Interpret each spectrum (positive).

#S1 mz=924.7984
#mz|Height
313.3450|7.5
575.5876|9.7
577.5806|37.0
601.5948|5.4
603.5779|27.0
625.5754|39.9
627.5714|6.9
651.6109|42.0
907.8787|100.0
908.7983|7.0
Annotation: Best ion formula, uncertain: C59H106NO6+. tR 1644 s.

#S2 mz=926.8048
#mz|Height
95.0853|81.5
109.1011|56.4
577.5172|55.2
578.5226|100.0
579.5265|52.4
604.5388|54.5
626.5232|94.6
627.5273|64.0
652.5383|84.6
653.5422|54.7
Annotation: Best ion formula, uncertain: C59H106NO6+. Likely class: Glycerolipids. What was isolated is the M+2 isotope of that ion. tR 1644 s.

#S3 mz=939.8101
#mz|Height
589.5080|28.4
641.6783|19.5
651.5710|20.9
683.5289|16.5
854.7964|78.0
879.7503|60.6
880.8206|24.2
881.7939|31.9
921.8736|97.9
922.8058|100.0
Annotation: Best ion formula, uncertain: C59H107N2O6+. This ion alone may not settle the call. tR 1648 s.

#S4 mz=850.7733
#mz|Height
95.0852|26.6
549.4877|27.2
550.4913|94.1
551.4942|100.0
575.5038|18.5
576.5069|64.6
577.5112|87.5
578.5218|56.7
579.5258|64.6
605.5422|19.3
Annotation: Composition C53H102NO6+; not identified further. What was isolated is the M+2 isotope of that ion. tR 1649 s.

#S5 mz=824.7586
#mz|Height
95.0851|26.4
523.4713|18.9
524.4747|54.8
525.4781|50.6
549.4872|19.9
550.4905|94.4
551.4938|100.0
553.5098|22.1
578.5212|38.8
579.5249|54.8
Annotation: Best ion formula, uncertain: C51H100NO6+. What was isolated is the M+2 isotope of that ion. tR 1651 s.

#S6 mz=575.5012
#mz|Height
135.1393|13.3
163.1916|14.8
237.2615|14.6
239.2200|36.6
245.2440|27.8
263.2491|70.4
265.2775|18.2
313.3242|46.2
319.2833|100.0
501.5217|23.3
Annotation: Composition C37H67O4+; not identified further. A better scan would help confirm this. tR 1654 s.

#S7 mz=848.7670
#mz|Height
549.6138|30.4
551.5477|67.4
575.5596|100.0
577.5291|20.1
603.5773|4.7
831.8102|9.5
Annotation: Composition C53H102NO6+; not identified further. A better scan would help confirm this. tR 1656 s.

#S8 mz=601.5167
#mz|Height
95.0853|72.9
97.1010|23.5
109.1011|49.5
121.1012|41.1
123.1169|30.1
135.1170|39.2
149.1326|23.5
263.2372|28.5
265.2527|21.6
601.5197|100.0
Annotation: Best ion formula, uncertain: C39H69O4+. tR 1656 s.

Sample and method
Species: Homo sapiens
Study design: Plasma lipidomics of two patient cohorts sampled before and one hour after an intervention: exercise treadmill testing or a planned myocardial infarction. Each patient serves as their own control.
Material: plasma
Extract: modified Folch chloroform/methanol
Method: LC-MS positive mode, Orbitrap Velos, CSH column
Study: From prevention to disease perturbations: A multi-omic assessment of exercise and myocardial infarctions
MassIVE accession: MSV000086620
